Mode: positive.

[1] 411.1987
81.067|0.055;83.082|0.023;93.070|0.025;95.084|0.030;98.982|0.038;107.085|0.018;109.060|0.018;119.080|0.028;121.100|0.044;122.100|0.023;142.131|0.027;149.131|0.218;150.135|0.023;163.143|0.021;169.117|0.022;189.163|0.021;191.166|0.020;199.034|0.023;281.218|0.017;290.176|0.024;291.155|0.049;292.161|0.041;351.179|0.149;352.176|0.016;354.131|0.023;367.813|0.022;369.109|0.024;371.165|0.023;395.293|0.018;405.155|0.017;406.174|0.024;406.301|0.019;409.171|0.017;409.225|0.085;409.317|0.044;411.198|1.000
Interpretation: Best ion formula, uncertain: C19H32NaO8+. RT 318 s.

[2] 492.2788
81.072|0.062;107.081|0.064;119.086|0.086 "C9H11+";133.102|0.100;145.103|0.084;146.104|0.104;173.132|0.066 "C13H17+";175.147|1.000 "C13H19+";176.151|0.135;193.162|0.064;231.177|0.106;247.094|0.072 "C14H15O4+";259.083|0.072;320.066|0.076;351.135|0.082;355.169|0.060;355.207|0.177;357.102|0.058;370.151|0.070;387.155|0.100;388.190|0.062;393.106|0.066;405.159|0.137;415.231|0.912 "C21H35O8+ loss of C2H7NO2";419.181|0.088;421.134|0.143;425.192|0.064;426.142|0.130;433.232|0.066;435.255|0.060 "C21H39O9+ loss of C2H3NO";442.213|0.092;444.152|0.092;446.195|0.104;468.120|0.060;471.185|0.165;489.328|0.060
Interpretation: C23H42NO10+; most likely C23H38O10 as [M+NH4]+. No structure assigned. This scan alone may not settle the call. RT 331 s.

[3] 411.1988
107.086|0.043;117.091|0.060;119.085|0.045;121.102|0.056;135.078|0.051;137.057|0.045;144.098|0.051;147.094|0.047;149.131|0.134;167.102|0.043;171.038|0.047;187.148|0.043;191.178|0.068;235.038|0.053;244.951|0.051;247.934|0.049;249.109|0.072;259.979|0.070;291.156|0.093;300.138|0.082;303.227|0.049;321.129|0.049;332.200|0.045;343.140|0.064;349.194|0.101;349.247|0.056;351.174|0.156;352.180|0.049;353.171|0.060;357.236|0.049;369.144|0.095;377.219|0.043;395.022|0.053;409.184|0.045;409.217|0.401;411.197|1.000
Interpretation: Best ion formula, uncertain: C19H32NaO8+. RT 314 s.

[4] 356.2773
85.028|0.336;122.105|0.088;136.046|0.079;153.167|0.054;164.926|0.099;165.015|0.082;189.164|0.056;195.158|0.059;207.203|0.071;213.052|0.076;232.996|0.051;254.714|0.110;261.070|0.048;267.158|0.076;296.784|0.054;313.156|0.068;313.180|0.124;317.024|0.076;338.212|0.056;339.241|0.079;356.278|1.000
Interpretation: Best ion formula, uncertain: C20H38NO4+. This scan alone may not settle the call. RT 312 s.

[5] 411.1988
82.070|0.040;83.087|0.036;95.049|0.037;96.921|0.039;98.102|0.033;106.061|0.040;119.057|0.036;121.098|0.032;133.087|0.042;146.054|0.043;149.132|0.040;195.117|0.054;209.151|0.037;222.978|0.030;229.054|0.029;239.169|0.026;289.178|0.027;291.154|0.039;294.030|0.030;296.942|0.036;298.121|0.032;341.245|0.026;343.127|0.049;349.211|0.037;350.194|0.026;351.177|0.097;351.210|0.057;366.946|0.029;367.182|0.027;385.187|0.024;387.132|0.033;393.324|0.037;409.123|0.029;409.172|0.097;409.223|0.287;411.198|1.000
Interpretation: The ion is C19H32NaO8+. This scan alone may not settle the call. RT 313 s.

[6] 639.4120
81.071|0.039;115.070|0.030;137.095|0.030;141.016|0.076;149.131|0.036;165.090|1.000 "C10H13O2+";166.093|0.114;353.119|0.037;399.182|0.033;425.362|0.050 "C26H49O4+";427.359|0.133 "C29H47O2+";428.362|0.037;445.367|0.359 "C29H49O3+ loss of C6H10O7";446.366|0.077;459.261|0.039;519.251|0.040;579.282|0.053;581.298|0.034;603.388|0.035;621.399|0.044 "C35H57O9+ loss of H2O"
Interpretation: Best ion formula, uncertain: C35H59O10+. RT 329 s.

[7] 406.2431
79.049|0.055;81.068|0.058;107.085|0.126 "C8H11+";121.100|0.239;149.133|1.000 "C11H17+";161.041|0.043;163.145|0.043;167.147|0.131;194.101|0.080 "C7H16NO5+";206.092|0.058;209.128|0.053;209.151|0.095;225.037|0.065;269.055|0.080;269.167|0.186;278.009|0.083;307.152|0.048 "C17H23O5+ loss of C2H13NO3";329.193|0.962 "C17H29O6+ loss of C2H7NO2";330.209|0.161;331.200|0.060;333.075|0.045
Interpretation: Best ion formula, uncertain: C19H36NO8+. RT 318 s.

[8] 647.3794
119.085|0.037;132.094|0.031;134.107|0.033;139.110|0.032;155.096|0.032;177.115|0.049;183.108|0.031;189.128|0.031;217.156|0.070;286.221|0.041;295.968|0.031;311.231|0.031;317.200|0.031;344.128|0.036;357.241|0.057 "C23H33O3+";358.258|0.054;379.280|0.049;391.157|0.034;407.324|0.042;436.314|0.039;453.334|1.000 "C30H45O3+ loss of C6H10O7";454.342|0.270 "C30H46O3+•";455.332|0.033;471.350|0.061;472.354|0.036;523.005|0.036;528.232|0.038;644.003|0.038;644.446|0.042;647.380|0.542 "C36H55O10+ precursor"
Interpretation: C36H55O10+; most likely C36H54O10 as [M+H]+. No structure assigned. RT 311 s.
Chance of each structure for C36H54O10 [M+H]+: CC1(C(=O)O)CCC2(C)CCC3(C)C(=CC(=O)C4C5(C)CCC(OC6OC(C(=O)O)C(O)C(O)C6O)C(C)(C)C5CCC43C)C2C1: 0.14; CC1(C)CCC2(C(=O)O)CCC3(C)C(=CCC4C5(C)CCC(OC6OC(C(=O)O)C(O)C(O)C6O)C(C)(C=O)C5CCC43C)C2C1: 0.03; something else: 0.83

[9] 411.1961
91.053|0.040 "C7H7+";119.081|0.026;121.095|0.024;122.103|0.030;135.115|0.022;149.130|0.198;155.086|0.020 "C12H11+";208.177|0.043;209.159|0.026;227.137|0.030;246.915|0.028;289.174|0.029;291.152|0.026;292.028|0.021;351.176|0.247 "C17H28NaO6+ loss of C2H4O2";355.017|0.024;367.176|0.021;384.098|0.021;387.145|0.046;394.145|0.026;405.161|0.056;409.223|0.071;411.198|1.000 "C19H32NaO8+ precursor"
Interpretation: Best ion formula, uncertain: C19H32NaO8+. This scan alone may not settle the call. RT 320 s.

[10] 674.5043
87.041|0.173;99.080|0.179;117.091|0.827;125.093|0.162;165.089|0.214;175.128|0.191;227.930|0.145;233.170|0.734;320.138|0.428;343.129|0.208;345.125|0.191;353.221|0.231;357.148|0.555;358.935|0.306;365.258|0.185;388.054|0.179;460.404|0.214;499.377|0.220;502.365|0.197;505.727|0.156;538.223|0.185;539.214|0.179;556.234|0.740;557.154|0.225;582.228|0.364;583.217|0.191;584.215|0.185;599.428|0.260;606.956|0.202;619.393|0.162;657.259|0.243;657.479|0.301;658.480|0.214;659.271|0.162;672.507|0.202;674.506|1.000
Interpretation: The ion is C33H72NO12+. This scan alone may not settle the call. Some main peaks are unassigned, so the spectrum may be mixed. RT 321 s.

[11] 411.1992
81.070|0.021 "C6H9+";93.070|0.076 "C7H9+";107.084|0.044 "C8H11+";121.099|0.040;124.937|0.020;137.101|0.029;147.078|0.023 "C8H12NaO+";149.132|0.203 "C11H17+";150.136|0.016;163.149|0.021;165.128|0.020 "C11H17O+";167.142|0.020 "C11H19O+";194.996|0.020;215.181|0.019;230.133|0.019;231.136|0.056 "C13H20NaO2+ loss of C6H12O6";255.171|0.017 "C16H24NaO+ loss of C3H8O7";289.183|0.028;291.112|0.019;291.158|0.072;297.892|0.028;304.114|0.016;318.142|0.024;350.163|0.022;351.171|0.136;351.207|0.023;352.176|0.059;375.307|0.016;382.077|0.020;385.351|0.016;395.340|0.016;397.165|0.023;406.695|0.022;409.158|0.020;409.195|0.053;411.196|1.000 "C19H32NaO8+ precursor"
Interpretation: Best ion formula, uncertain: C19H32NaO8+. RT 319 s.

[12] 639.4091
124.078|0.060;151.115|0.084;152.088|0.100;158.051|0.060;165.090|1.000 "C10H13O2+";168.103|0.088;180.106|0.065;193.091|0.065;199.153|0.065;205.136|0.105;246.102|0.074;251.193|0.065;295.144|0.079;304.032|0.077;320.110|0.067;327.104|0.072;341.121|0.065 "C16H21O8+";344.232|0.065;368.154|0.065;371.229|0.065 "C16H35O9+";427.357|0.433 "C29H47O2+";428.358|0.137;444.320|0.077;445.361|0.067;448.059|0.074;450.247|0.074;451.323|0.079;460.235|0.065;474.194|0.074;560.273|0.067;562.111|0.063;603.416|0.116;605.381|0.067;611.200|0.077;619.125|0.095;626.352|0.074
Interpretation: Best ion formula, uncertain: C35H59O10+. RT 327 s.

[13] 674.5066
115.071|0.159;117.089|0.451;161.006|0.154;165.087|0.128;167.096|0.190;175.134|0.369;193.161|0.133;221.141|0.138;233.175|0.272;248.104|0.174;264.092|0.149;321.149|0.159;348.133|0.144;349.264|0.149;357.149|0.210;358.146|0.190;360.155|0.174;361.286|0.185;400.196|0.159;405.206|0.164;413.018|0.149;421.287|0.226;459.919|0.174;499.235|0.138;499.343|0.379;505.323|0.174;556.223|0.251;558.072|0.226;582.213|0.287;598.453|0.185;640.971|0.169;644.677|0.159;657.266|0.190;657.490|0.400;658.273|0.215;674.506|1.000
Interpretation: Best ion formula, uncertain: C33H72NO12+. This scan alone may not settle the call. RT 322 s.

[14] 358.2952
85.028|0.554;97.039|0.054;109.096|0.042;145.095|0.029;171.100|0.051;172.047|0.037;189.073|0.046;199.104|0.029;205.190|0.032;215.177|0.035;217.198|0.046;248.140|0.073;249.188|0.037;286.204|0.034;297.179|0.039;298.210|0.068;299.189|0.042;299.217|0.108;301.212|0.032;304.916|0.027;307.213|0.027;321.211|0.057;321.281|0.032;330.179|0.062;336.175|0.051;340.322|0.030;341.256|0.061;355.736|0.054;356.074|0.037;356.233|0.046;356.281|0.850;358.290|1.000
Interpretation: By mass alone: 85.028 C4H5O2+. Tentative formulas, best first: C20H40NO4+ 0.48. RT 326 s.

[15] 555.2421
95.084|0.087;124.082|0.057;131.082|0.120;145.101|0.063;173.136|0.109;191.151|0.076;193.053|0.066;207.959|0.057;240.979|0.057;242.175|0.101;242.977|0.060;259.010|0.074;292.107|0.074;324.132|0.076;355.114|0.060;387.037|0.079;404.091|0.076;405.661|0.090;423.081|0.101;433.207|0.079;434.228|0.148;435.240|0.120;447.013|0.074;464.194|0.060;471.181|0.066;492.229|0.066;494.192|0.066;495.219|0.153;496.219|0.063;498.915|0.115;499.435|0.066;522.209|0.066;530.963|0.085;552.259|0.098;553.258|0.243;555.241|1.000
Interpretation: Best ion formula, uncertain: C25H40NaO12+. This scan alone may not settle the call. RT 309 s.

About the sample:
Organism: Homo sapiens
MS platform: maXis
Study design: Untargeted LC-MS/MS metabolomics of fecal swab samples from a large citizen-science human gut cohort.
Clinical group: unhealthy (not otherwise specified)
Extract: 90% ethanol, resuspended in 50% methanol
Material: feces
Data set: AmericanGut3K dataset
Tags: Fecal
